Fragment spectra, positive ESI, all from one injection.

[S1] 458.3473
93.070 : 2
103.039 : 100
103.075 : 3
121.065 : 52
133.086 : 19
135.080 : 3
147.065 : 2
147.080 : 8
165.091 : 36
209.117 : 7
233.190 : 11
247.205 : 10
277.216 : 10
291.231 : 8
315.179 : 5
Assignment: [M+NH4]+ of C25H44O6; a weak lead is CCCCCCC(C)(C)c1ccc(OCCOCCOCCOCCOCCO)cc1 or something close to it. Likely class: Benzene and substituted derivatives. It comes off at 18.2 min.
Possible structures for C25H44O6 [M+NH4]+ (probability): CCCCCCC(C)(C)c1ccc(OCCOCCOCCOCCOCCO)cc1 (0.22) | CCCCCCCCCc1ccc(OCCOCCOCCOCCOCCO)cc1 (0.16) | something else (0.62)
Assigned peaks: 315.179: C16H27O6+ loss of C9H21N | 247.205: C17H27O+ | 233.190: C16H25O+ | 209.117: C12H17O3+ | 165.091: C10H13O2+ | 147.080: C10H11O+ | 121.065: C8H9O+ | 103.039: C4H7O3+

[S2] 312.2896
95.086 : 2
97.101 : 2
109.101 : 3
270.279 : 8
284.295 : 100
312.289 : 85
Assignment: Ion C19H38NO2+, likely [M+H]+ of C19H37NO2; structure open. It comes off at 18.2 min.
Possible structures for C19H37NO2 [M+H]+ (probability): N-formyloctadecanamide, CCCCCCCCCCCCCCCCCC(=O)NC=O (0.12) | something else (0.88)
Assigned peaks: 312.289: C19H38NO2+ (precursor) | 284.295: C18H38NO+ loss of CO | 270.279: C17H36NO+ loss of C2H2O

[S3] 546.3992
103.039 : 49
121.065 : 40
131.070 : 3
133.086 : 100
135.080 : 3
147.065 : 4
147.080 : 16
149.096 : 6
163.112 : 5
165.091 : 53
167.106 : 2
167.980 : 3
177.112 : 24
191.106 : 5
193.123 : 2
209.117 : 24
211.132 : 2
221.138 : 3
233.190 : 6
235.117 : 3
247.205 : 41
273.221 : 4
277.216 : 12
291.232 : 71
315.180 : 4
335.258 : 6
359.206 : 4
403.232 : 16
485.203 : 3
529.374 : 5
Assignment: [M+NH4]+ of C29H52O8; a weak lead is CCCCCCCCCc1ccc(OCCOCCOCCOCCOCCOCCOCCO)cc1 or something close to it. It comes off at 18.3 min.
Possible structures for C29H52O8 [M+NH4]+ (probability): CCCCCCCCCc1ccc(OCCOCCOCCOCCOCCOCCOCCO)cc1 (0.11) | CCCCCCC(C)(C)c1ccc(OCCOCCOCCOCCOCCOCCOCCO)cc1 (0.11) | something else (0.78)
Assigned peaks: 529.374: C29H53O8+ loss of NH3 | 403.232: C20H35O8+ loss of C9H21N | 315.180: C16H27O6+ | 291.232: C19H31O2+ | 277.216: C18H29O2+ | 273.221: C19H29O+ | 247.205: C17H27O+ | 233.190: C16H25O+ | 209.117: C12H17O3+ | 191.106: C12H15O2+ | 165.091: C10H13O2+ | 163.112: C11H15O+ | 149.096: C10H13O+ | 147.080: C10H11O+ | 121.065: C8H9O+ | 103.039: C4H7O3+

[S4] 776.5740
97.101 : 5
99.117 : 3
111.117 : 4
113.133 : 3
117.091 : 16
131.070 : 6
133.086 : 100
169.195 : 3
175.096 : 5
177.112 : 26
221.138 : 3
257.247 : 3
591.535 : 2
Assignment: [M+NH4]+ of C38H78O14; a weak lead is CCCCCCCCCCCCOCCOCCOCCOCCOCCOCCOCCOCCOCCOCCOCCOCCOCCO or something close to it. Likely class: Organooxygen compounds. It comes off at 18.3 min.
Possible structures for C38H78O14 [M+NH4]+ (probability): CCCCCCCCCCCCOCCOCCOCCOCCOCCOCCOCCOCCOCCOCCOCCOCCOCCO (0.34) | something else (0.66)
Assigned peaks: 177.112: C8H17O4+ | 175.096: C8H15O4+ | 133.086: C6H13O3+ | 131.070: C6H11O3+ | 117.091: C6H13O2+ | 97.101: C7H13+

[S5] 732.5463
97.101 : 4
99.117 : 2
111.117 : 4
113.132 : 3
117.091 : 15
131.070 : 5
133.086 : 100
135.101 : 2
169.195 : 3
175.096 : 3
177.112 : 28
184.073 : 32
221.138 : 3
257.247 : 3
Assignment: Tentative formulas, best first: C40H79NO8P+ 0.09. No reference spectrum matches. It comes off at 18.5 min.

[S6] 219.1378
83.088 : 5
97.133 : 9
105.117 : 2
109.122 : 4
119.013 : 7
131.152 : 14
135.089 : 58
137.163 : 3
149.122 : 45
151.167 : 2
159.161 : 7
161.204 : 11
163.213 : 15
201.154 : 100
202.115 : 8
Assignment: Best ion formula, uncertain: C14H19O2+. A better scan would help confirm this. Much of the strong signal is not assigned to this ion. It comes off at 18.5 min.

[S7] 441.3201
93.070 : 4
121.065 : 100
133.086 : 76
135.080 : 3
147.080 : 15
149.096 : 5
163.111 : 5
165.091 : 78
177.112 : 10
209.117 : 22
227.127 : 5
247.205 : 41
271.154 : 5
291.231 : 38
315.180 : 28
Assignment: [M+H]+ of C25H44O6; a weak lead is CCCCCCCCCc1ccc(OCCOCCOCCOCCOCCO)cc1 or something close to it. A better scan would help confirm this. It comes off at 18.7 min.
Possible structures for C25H44O6 [M+H]+ (probability): CCCCCCCCCc1ccc(OCCOCCOCCOCCOCCO)cc1 (0.19) | CCCCCCC(C)(C)c1ccc(OCCOCCOCCOCCOCCO)cc1 (0.08) | CCC(C)CCC(CC)c1ccc(OCCOCCOCCOCCOCCO)cc1 (0.03) | something else (0.70)
Assigned peaks: 315.180: C16H27O6+ loss of C9H18 | 291.231: C19H31O2+ loss of C6H14O4 | 271.154: C14H23O5+ loss of C11H22O | 247.205: C17H27O+ loss of C8H18O5 | 227.127: C12H19O4+ | 209.117: C12H17O3+ | 165.091: C10H13O2+ | 163.111: C11H15O+ | 149.096: C10H13O+ | 147.080: C10H11O+ | 121.065: C8H9O+

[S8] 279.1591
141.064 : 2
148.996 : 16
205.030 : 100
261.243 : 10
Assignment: The ion is C16H23O4+. A better scan would help confirm this. Much of the strong signal is not assigned to this ion. It comes off at 18.7 min.

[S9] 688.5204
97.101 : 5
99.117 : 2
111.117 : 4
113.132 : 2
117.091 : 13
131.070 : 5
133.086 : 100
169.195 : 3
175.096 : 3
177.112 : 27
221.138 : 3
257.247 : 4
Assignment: [M+NH4]+ of C34H70O12; a weak lead is CCCCCCCCCCCCOCCOCCOCCOCCOCCOCCOCCOCCOCCOCCOCCO or something close to it. It comes off at 18.7 min.
Possible structures for C34H70O12 [M+NH4]+ (probability): CCCCCCCCCCCCOCCOCCOCCOCCOCCOCCOCCOCCOCCOCCOCCO (0.40) | something else (0.60)
Assigned peaks: 177.112: C8H17O4+ | 133.086: C6H13O3+ | 131.070: C6H11O3+ | 117.091: C6H13O2+ | 111.117: C8H15+ | 97.101: C7H13+

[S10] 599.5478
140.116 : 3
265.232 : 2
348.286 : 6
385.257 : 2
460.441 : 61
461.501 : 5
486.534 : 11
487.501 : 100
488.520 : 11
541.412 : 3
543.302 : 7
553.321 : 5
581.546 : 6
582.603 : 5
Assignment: Ion C35H67N8+, likely [M+H]+ of C35H66N8; structure open. A better scan would help confirm this. It comes off at 18.8 min.
Possible structures for C35H66N8 [M+H]+ (probability): CC(C)(C)CC(C)(C)Nc1nc2nc(n1)N(C1CC(C)(C)NC(C)(C)C1)CCCCCCN2C1CC(C)(C)NC(C)(C)C1 (0.20) | Cc1nc(NC2CCCCC2)nc(N(CCCCCCN(C)C2CC(C)(C)NC(C)(C)C2)C2CC(C)(C)NC(C)(C)C2)n1 (0.05) | something else (0.75)
Assigned peaks: 460.441: C28H54N5+ loss of C7H13N3 | 348.286: C18H34N7+

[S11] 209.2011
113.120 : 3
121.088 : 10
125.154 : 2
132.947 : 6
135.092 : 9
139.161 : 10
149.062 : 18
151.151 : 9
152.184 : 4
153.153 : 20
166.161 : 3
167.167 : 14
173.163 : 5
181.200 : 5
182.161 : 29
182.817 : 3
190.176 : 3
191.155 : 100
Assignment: The ion is C13H25N2+. A better scan would help confirm this. Much of the strong signal is not assigned to this ion. It comes off at 18.8 min.

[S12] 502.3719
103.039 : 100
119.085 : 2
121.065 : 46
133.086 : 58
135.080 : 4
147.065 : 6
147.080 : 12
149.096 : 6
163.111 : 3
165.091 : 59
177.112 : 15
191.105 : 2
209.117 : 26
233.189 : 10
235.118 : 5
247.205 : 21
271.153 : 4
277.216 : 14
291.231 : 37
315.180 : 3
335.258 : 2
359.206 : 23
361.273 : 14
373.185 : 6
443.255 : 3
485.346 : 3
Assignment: [M+NH4]+ of C27H48O7; a weak lead is CCCCCCCCCc1ccc(OCCOCCOCCOCCOCCOCCO)cc1 or something close to it. It comes off at 18.9 min.
Possible structures for C27H48O7 [M+NH4]+ (probability): CCCCCCCCCc1ccc(OCCOCCOCCOCCOCCOCCO)cc1 (0.11) | CCCCCCC(C)(C)c1ccc(OCCOCCOCCOCCOCCOCCO)cc1 (0.09) | something else (0.80)
Assigned peaks: 359.206: C18H31O7+ loss of C9H21N | 247.205: C17H27O+ | 235.118: C10H19O6+ | 233.189: C16H25O+ | 209.117: C12H17O3+ | 165.091: C10H13O2+ | 149.096: C10H13O+ | 147.080: C10H11O+ | 147.065: C6H11O4+ | 121.065: C8H9O+ | 103.039: C4H7O3+

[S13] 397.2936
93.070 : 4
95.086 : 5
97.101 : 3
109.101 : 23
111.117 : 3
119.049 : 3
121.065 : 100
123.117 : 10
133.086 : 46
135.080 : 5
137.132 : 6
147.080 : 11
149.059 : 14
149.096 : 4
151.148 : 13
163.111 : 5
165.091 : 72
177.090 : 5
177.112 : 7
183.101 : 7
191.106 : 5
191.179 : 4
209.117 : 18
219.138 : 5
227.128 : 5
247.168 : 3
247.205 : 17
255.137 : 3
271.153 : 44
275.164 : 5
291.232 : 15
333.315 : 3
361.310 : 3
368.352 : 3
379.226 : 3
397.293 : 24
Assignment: [M+H]+ of C23H40O5; a weak lead is nonoxynol 4, CCCCCCCCCc1ccc(OCCOCCOCCOCCO)cc1 or something close to it. It comes off at 18.9 min.
Assigned peaks: 397.293: C23H41O5+ (precursor) | 291.232: C19H31O2+ loss of C4H10O3 | 271.153: C14H23O5+ loss of C9H18 | 247.205: C17H27O+ loss of C6H14O4 | 227.128: C12H19O4+ loss of C11H22O | 209.117: C12H17O3+ loss of C11H24O2 | 191.179: C14H23+ | 191.106: C12H15O2+ | 183.101: C10H15O3+ | 177.090: C11H13O2+ | 165.091: C10H13O2+ | 163.111: C11H15O+ | 151.148: C11H19+ | 149.096: C10H13O+ | 149.059: C9H9O2+ | 147.080: C10H11O+ | 137.132: C10H17+ | 135.080: C9H11O+ | 123.117: C9H15+ | 121.065: C8H9O+ | 109.101: C8H13+ | 95.086: C7H11+

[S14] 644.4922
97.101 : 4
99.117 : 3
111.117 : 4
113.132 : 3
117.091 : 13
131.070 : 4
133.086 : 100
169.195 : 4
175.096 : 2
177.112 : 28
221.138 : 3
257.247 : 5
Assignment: [M+NH4]+ of C32H66O11; a weak lead is CCCCCCCCCCCCOCCOCCOCCOCCOCCOCCOCCOCCOCCOCCO or something close to it. Likely class: Organooxygen compounds. It comes off at 18.9 min.
Possible structures for C32H66O11 [M+NH4]+ (probability): CCCCCCCCCCCCOCCOCCOCCOCCOCCOCCOCCOCCOCCOCCO (0.40) | something else (0.60)
Assigned peaks: 257.247: C16H33O2+ | 177.112: C8H17O4+ | 133.086: C6H13O3+ | 117.091: C6H13O2+ | 111.117: C8H15+ | 97.101: C7H13+

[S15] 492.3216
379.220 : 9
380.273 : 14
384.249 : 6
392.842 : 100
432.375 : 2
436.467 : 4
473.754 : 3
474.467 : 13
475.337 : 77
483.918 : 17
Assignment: Best ion formula, uncertain: C28H47NO4P+. Another ion of the same compound would help confirm this. Much of the strong signal is not assigned to this ion. It comes off at 19.0 min.

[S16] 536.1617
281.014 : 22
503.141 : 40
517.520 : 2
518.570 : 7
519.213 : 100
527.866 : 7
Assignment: Reads as siloxane background ion. A better scan would help confirm this. It comes off at 19.3 min.

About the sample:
Organism: Homo sapiens
Mass spectrometer: LTQ Orbitrap Velos
Treatment: icMERS-CoV infection
Time: 24 h
Method: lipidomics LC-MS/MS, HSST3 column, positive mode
Material: primary lung fibroblasts
Dataset: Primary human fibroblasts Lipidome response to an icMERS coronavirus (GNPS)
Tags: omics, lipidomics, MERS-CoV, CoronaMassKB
